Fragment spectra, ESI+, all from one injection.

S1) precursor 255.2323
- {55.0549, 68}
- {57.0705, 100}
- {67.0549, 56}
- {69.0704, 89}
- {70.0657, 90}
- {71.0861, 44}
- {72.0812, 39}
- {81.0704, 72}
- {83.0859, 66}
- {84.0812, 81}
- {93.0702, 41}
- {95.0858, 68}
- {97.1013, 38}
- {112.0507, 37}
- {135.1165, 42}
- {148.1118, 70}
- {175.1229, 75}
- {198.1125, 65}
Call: Low-mass fragments fit 97.1013 C7H13+, 95.0858 C7H11+, 83.0859 C6H11+, 81.0704 C6H9+, 71.0861 C5H11+, 69.0704 C5H9+, 67.0549 C5H7+, 57.0705 C4H9+, 55.0549 C4H7+. RT = 1.2 min

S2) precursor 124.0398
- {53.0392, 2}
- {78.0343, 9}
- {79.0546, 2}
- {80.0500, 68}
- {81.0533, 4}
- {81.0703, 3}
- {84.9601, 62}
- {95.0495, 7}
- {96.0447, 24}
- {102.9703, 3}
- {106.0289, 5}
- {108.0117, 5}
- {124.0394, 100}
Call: [M+H]+ of C6H5NO2; probably nicotinic acid, O=C(O)c1cccnc1 or a near isomer. (p = 0.72). RT = 1.2 min.
Ranked candidates for C6H5NO2 [M+H]+: nicotinic acid, O=C(O)c1cccnc1 (46%); not listed (54%)
Peaks: 78.0343 C5H4N+; 80.0500 C5H6N+; 96.0447 C5H6NO+; 106.0289 C6H4NO+; 124.0394 precursor

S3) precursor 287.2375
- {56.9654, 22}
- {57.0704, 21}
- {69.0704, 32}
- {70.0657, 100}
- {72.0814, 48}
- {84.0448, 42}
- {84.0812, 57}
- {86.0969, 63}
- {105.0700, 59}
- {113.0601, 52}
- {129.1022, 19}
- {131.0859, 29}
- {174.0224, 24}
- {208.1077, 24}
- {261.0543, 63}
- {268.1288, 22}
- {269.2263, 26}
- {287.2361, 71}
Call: Mass differences fit H2O to 269.2263. Low-mass fragments fit 131.0859 C10H11+, 105.0700 C8H9+, 86.0969 C5H12N+, 84.0812 C5H10N+, 84.0448 C4H6NO+, 72.0814 C4H10N+, 70.0657 C4H8N+, 69.0704 C5H9+, 57.0704 C4H9+. Commonly read as 86.0969 (leucine or isoleucine immonium), 84.0812 (lysine or pipecolate immonium), 84.0448 (glutamate or glutamine fragment), though other structures fit. RT = 1.2 min

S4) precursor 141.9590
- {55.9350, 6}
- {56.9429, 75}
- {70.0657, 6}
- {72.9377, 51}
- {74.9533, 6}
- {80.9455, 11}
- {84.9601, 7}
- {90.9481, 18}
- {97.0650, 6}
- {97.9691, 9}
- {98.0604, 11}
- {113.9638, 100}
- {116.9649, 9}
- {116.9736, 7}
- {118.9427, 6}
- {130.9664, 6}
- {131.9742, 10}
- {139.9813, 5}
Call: Reads as iron adduct ion (FeC3H4NO2+). (p = 0.97). RT = 1.2 min

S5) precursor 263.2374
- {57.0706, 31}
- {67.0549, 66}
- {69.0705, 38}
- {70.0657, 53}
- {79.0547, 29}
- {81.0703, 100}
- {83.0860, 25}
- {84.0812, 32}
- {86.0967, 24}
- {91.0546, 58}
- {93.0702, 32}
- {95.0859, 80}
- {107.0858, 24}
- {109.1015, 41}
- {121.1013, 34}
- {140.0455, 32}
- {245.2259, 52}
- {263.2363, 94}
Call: Low-mass fragments fit 121.1013 C9H13+, 109.1015 C8H13+, 107.0858 C8H11+, 95.0859 C7H11+, 93.0702 C7H9+, 91.0546 C7H7+, 83.0860 C6H11+, 81.0703 C6H9+, 79.0547 C6H7+, 69.0705 C5H9+, 67.0549 C5H7+, 57.0706 C4H9+. Commonly read as 91.0546 (benzyl or tropylium), though other structures fit. RT = 1.2 min

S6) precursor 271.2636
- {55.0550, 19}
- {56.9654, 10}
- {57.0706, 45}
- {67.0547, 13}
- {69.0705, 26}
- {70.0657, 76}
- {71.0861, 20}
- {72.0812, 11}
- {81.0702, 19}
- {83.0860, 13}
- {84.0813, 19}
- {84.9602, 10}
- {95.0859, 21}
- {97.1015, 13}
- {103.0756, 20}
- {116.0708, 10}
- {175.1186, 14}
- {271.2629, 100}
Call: Low-mass fragments fit 103.0756 C5H11O2+, 97.1015 C7H13+, 83.0860 C6H11+, 71.0861 C5H11+, 70.0657 C4H8N+, 69.0705 C5H9+, 67.0547 C5H7+, 57.0706 C4H9+, 55.0550 C4H7+. Commonly read as 70.0657 (proline immonium), though other structures fit. RT = 1.2 min

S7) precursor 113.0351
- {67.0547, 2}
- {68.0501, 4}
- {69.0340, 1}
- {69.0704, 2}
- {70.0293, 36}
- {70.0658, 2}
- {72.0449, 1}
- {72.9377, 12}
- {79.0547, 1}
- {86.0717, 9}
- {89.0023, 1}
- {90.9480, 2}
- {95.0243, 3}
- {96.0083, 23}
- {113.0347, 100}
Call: [M+H]+ of C4H4N2O2, probably Uracil, O=c1cc[nH]c(=O)[nH]1. (p = 0.76). RT = 1.2 min.
Ranked candidates for C4H4N2O2 [M+H]+: Uracil, O=c1cc[nH]c(=O)[nH]1 (76%); not listed (24%)
Peaks: 70.0293 C3H4NO+; 95.0243 C4H3N2O+; 96.0083 C4H2NO2+; 113.0347 precursor

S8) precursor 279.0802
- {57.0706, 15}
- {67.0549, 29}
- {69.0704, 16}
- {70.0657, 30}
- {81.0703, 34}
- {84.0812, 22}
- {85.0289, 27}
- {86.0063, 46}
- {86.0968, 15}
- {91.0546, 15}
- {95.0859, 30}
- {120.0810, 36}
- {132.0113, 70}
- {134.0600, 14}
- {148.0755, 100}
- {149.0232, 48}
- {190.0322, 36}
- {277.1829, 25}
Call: [M+H]+ of C13H14N2O3S; best candidate, uncertain: O=C(O)C1CSC(Cc2c[nH]c3ccc(O)cc23)N1. Likely class: Carboxylic acids and derivatives. (p = 0.68). RT = 1.2 min.
Ranked candidates for C13H14N2O3S [M+H]+: O=C(O)C1CSC(Cc2c[nH]c3ccc(O)cc23)N1 (68%); not listed (32%)
Peaks: 57.0706 C4H9+; 67.0549 C5H7+; 69.0704 C5H9+; 70.0657 C4H8N+; 81.0703 C6H9+; 84.0812 C5H10N+; 85.0289 C4H5O2+; 86.0063 C3H4NS+; 91.0546 C7H7+; 95.0859 C7H11+; 120.0810 C8H10N+; 132.0113 C4H6NO2S+; 134.0600 C8H8NO+; 148.0755 C9H10NO+; 149.0232 C8H5O3+; 190.0322 C10H8NOS+

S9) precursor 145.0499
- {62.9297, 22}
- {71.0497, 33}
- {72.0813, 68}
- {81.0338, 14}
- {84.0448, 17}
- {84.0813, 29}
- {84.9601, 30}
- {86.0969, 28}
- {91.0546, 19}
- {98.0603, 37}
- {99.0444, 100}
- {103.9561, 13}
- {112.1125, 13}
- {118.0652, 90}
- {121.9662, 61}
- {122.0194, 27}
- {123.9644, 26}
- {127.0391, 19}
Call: Mass differences fit H2O to 127.0391, CH2O2 to 99.0444, CH2O2 + H2O to 81.0338, C2H2O3 to 71.0497. Low-mass fragments fit 99.0444 C5H7O2+, 91.0546 C7H7+, 84.0448 C4H6NO+, 81.0338 C5H5O+, 71.0497 C4H7O+. Commonly read as 91.0546 (benzyl or tropylium), 84.0448 (glutamate or glutamine fragment), though other structures fit. RT = 1.2 min

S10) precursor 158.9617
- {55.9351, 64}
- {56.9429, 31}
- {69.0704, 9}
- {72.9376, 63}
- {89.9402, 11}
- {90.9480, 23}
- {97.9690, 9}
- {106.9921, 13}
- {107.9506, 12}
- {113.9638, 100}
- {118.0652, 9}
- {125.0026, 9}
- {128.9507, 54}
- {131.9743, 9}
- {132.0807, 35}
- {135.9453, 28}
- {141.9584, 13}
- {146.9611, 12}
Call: Reads as inorganic or metal-containing ion. (p = 0.80). RT = 1.2 min

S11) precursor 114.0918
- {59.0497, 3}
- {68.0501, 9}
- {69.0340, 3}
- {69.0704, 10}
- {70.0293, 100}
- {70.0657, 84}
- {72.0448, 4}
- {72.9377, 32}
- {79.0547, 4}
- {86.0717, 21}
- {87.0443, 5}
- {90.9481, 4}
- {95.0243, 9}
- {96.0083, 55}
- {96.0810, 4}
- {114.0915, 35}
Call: Likely formula C6H11NO ([M+H]+, ion C6H12NO+). (p = 0.86). RT = 1.2 min.
Ranked candidates: Aminocaproic acid, NCCCCCC(=O)O as [M+H-H2O]+ (7%); 2,4,5-trimethyl-2,5-dihydro-1,3-oxazole, CC1=NC(C)OC1C as [M+H]+ (4%); 2-[[(1E)-buta-1,3-dienyl]amino]ethanol, C=CC=CNCCO as [M+H]+ (3%); not listed (86%)
Peaks: 68.0501 C4H6N+; 69.0704 C5H9+; 70.0293 C3H4NO+; 70.0657 C4H8N+; 72.0448 C3H6NO+; 79.0547 C6H7+; 114.0915 precursor

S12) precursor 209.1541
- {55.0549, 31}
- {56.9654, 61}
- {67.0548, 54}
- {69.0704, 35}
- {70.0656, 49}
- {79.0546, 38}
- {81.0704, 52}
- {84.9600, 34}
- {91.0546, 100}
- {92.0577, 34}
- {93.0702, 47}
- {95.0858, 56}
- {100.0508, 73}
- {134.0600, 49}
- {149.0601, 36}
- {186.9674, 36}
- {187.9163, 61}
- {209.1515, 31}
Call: Low-mass fragments fit 95.0858 C7H11+, 93.0702 C7H9+, 91.0546 C7H7+, 81.0704 C6H9+, 79.0546 C6H7+, 69.0704 C5H9+, 67.0548 C5H7+, 55.0549 C4H7+. Commonly read as 91.0546 (benzyl or tropylium), though other structures fit. RT = 1.2 min

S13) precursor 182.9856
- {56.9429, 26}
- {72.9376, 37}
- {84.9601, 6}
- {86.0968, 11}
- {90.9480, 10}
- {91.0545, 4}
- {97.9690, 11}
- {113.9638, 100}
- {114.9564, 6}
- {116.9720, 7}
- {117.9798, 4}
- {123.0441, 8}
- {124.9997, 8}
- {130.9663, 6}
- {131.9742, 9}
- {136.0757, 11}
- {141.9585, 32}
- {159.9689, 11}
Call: Reads as inorganic or metal-containing ion. (p = 0.80). RT = 1.2 min

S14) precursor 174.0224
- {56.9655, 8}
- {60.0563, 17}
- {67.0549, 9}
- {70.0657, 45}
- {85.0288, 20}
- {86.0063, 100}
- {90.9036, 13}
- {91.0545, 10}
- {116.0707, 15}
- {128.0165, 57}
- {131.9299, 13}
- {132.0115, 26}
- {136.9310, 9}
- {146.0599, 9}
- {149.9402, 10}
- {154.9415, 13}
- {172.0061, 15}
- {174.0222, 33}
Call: Best ion formula, uncertain: C6H8NO3S+. The call may need more than this one scan. (p = 0.84). RT = 1.2 min.
Ranked candidates for C6H7NO3S [M+H]+: CC(=O)C1=NC(C(=O)O)CS1 (in silico) (15%); 7-oxo-4-thia-1-azabicyclo[3.2.0]heptane-2-carboxylic acid, O=C(O)C1CSC2CC(=O)N21 (5%); not listed (80%)
Peaks: 67.0549 C5H7+; 70.0657 C4H8N+; 85.0288 C4H5O2+; 86.0063 C3H4NS+; 128.0165 C5H6NOS+; 132.0115 C4H6NO2S+; 174.0222 precursor

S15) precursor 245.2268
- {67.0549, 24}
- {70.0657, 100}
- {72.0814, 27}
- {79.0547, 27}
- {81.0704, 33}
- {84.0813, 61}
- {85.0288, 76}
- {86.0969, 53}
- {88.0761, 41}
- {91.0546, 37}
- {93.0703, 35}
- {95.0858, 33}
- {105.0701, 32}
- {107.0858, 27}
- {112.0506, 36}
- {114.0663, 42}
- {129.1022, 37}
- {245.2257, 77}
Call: Low-mass fragments fit 107.0858 C8H11+, 105.0701 C8H9+, 95.0858 C7H11+, 93.0703 C7H9+, 91.0546 C7H7+, 81.0704 C6H9+, 79.0547 C6H7+, 67.0549 C5H7+. Commonly read as 91.0546 (benzyl or tropylium), though other structures fit. RT = 1.3 min

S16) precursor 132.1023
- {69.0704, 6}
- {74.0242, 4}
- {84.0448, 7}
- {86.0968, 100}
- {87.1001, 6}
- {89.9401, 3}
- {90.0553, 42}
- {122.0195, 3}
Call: [M+H]+ of C6H13NO2; a weak lead is Leucine, CC(C)CC(N)C(=O)O or something close to it. (p = 0.65). RT = 1.3 min.
Ranked candidates for C6H13NO2 [M+H]+: Leucine, CC(C)CC(N)C(=O)O (65%); Isoleucine, CCC(C)C(N)C(=O)O (5%); not listed (30%)
Peaks: 69.0704 C5H9+; 84.0448 C4H6NO+; 86.0968 C5H12N+; 90.0553 C3H8NO2+

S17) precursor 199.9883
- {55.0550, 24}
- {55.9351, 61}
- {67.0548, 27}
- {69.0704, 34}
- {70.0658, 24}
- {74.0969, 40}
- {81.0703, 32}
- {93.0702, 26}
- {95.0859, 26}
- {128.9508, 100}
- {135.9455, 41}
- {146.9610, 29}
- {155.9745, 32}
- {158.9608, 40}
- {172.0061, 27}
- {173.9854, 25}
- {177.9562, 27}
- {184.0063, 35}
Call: Reads as inorganic or metal-containing ion. (p = 0.80). RT = 1.3 min

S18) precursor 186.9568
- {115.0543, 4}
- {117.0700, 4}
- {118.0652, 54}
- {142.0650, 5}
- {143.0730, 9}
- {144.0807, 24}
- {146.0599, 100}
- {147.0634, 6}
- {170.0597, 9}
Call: Reads as inorganic or metal-containing ion. A better scan would help confirm this. (p = 0.78). RT = 1.3 min

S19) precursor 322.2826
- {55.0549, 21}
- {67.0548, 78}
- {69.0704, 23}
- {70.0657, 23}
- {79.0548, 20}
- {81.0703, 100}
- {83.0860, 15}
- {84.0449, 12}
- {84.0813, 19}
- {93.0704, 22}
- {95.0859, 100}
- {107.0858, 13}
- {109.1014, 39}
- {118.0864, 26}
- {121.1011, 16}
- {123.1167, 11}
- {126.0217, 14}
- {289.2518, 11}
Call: Low-mass fragments fit 121.1011 C9H13+, 118.0864 C5H12NO2+, 109.1014 C8H13+, 107.0858 C8H11+, 95.0859 C7H11+, 93.0704 C7H9+, 84.0813 C5H10N+, 84.0449 C4H6NO+, 83.0860 C6H11+, 81.0703 C6H9+, 79.0548 C6H7+, 70.0657 C4H8N+, 69.0704 C5H9+, 67.0548 C5H7+, 55.0549 C4H7+. Commonly read as 84.0813 (lysine or pipecolate immonium), 70.0657 (proline immonium), though other structures fit. RT = 1.3 min

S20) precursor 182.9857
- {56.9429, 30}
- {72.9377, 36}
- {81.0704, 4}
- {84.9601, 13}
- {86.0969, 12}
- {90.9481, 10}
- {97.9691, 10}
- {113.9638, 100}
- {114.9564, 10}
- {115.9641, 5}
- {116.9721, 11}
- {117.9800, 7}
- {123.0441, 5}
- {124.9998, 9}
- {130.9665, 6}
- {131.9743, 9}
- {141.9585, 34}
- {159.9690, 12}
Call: Reads as inorganic or metal-containing ion. (p = 0.80). RT = 1.3 min

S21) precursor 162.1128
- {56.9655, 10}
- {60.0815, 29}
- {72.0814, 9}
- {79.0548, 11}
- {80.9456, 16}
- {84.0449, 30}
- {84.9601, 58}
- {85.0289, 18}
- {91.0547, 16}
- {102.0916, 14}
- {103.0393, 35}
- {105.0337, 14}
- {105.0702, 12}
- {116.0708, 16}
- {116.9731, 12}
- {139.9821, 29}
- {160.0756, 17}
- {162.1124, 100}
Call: Ion formula C7H16NO3+; adduct and structure open. RT = 1.3 min

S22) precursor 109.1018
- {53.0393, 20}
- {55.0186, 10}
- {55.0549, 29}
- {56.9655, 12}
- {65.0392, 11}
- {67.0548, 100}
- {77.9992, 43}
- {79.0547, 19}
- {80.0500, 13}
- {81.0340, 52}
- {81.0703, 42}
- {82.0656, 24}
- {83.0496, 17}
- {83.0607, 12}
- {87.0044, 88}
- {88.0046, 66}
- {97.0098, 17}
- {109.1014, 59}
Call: Ion formula C8H13+; adduct and structure open. A better scan would help confirm this. RT = 1.3 min

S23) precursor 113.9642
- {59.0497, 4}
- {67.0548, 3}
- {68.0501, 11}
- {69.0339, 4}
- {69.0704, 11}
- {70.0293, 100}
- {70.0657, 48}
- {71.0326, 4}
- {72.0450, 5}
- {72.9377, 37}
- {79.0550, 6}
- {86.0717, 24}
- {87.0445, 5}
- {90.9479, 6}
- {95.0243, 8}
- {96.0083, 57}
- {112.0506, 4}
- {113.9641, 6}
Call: Unassigned. RT = 1.3 min

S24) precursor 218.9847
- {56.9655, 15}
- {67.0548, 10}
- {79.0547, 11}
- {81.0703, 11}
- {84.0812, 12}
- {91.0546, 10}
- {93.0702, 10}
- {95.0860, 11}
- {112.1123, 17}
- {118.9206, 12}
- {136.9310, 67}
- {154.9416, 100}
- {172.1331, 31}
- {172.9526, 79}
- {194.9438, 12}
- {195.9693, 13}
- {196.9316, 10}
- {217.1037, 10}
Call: Reads as inorganic or metal-containing ion. A better scan would help confirm this. (p = 0.78). RT = 1.3 min

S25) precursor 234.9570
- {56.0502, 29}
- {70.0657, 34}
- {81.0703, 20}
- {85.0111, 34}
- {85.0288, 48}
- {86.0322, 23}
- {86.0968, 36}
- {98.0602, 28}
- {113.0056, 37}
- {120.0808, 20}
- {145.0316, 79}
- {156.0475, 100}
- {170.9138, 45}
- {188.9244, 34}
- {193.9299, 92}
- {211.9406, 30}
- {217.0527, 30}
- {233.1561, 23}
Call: Reads as inorganic or metal-containing ion. A better scan would help confirm this. (p = 0.78). RT = 1.4 min

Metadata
Species: Mus musculus
Mass spectrometer: Q Exactive Plus
Time: 10 days of treatment
Material: large intestine tissue
Intestine segment position: B
Treatment: benznidazole
Health: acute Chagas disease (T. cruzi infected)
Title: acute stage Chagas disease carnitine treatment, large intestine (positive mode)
